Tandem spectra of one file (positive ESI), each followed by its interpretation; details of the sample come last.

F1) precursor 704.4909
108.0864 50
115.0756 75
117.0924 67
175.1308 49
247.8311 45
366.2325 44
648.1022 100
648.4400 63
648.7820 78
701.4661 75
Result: Fragments with one fitting formula: 115.0756 C6H11O2+. No formula scored well. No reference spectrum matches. Retention time: 9.3 min.

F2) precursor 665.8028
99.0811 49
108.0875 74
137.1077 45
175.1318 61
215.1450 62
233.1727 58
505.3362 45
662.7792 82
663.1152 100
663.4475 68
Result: Fragments with one fitting formula: 137.1077 C8H13N2+. No formula scored well. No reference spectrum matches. Retention time: 9.5 min.

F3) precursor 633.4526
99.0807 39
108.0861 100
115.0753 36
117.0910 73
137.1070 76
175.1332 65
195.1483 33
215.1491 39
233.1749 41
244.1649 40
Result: Fragments with one fitting formula: 137.1070 C8H13N2+, 117.0910 C6H13O2+, 115.0753 C6H11O2+, 99.0807 C6H11O+. No formula scored well. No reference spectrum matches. Retention time: 9.3 min.

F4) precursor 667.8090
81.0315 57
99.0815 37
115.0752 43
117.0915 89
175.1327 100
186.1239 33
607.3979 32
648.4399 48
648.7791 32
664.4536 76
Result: Fragments with one fitting formula: 117.0915 C6H13O2+, 115.0752 C6H11O2+. No formula scored well. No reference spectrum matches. Retention time: 9.4 min.

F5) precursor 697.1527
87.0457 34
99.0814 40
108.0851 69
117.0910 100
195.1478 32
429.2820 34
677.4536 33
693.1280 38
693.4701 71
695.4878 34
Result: Fragments with one fitting formula: 117.0910 C6H13O2+. No formula scored well. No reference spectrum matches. Retention time: 9.3 min.

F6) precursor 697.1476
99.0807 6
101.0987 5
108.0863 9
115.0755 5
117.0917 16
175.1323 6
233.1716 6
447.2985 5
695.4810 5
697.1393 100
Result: Fragments with one fitting formula: 115.0755 C6H11O2+, 99.0807 C6H11O+. No formula scored well. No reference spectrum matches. Retention time: 9.3 min.

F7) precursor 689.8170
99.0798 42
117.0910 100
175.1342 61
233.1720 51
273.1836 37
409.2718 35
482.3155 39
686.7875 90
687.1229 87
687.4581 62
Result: Fragments with one fitting formula: 117.0910 C6H13O2+. No formula scored well. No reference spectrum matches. Retention time: 9.3 min.

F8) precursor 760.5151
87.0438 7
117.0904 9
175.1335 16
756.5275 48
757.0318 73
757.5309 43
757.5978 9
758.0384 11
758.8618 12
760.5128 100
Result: Fragments with one fitting formula: 87.0438 C4H7O2+. No formula scored well. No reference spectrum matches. Retention time: 9.4 min.

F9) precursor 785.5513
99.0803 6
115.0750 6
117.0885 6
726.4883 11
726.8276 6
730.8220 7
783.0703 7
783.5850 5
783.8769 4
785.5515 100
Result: Fragments with one fitting formula: 115.0750 C6H11O2+, 99.0803 C6H11O+. No formula scored well. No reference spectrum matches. Retention time: 9.4 min.

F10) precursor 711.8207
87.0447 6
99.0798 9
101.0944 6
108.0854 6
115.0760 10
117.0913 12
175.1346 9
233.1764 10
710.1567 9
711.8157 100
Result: Fragments with one fitting formula: 117.0913 C6H13O2+. No formula scored well. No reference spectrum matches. Retention time: 9.3 min.

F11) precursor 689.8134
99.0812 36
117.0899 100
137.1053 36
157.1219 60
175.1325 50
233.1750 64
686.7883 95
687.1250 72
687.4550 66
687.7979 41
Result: Fragments with one fitting formula: 157.1219 C9H17O2+. No formula scored well. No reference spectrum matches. Retention time: 9.3 min.

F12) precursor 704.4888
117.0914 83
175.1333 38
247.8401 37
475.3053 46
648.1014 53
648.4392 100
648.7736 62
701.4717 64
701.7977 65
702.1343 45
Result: Fragments with one fitting formula: 117.0914 C6H13O2+. No formula scored well. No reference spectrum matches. Retention time: 9.3 min.

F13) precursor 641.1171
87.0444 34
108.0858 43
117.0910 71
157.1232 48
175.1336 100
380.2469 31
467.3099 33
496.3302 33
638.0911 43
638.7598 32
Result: Fragments with one fitting formula: 117.0910 C6H13O2+, 87.0444 C4H7O2+. No formula scored well. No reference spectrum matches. Retention time: 9.3 min.

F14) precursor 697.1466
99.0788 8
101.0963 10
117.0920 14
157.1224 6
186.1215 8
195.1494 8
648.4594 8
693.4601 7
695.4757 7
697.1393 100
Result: Fragments with one fitting formula: 157.1224 C9H17O2+, 101.0963 C6H13O+. No formula scored well. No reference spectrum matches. Retention time: 9.3 min.

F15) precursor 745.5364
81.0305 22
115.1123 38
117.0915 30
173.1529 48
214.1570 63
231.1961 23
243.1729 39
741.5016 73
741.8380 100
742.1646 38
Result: Fragments with one fitting formula: 117.0915 C6H13O2+. No formula scored well. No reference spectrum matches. Retention time: 9.3 min.
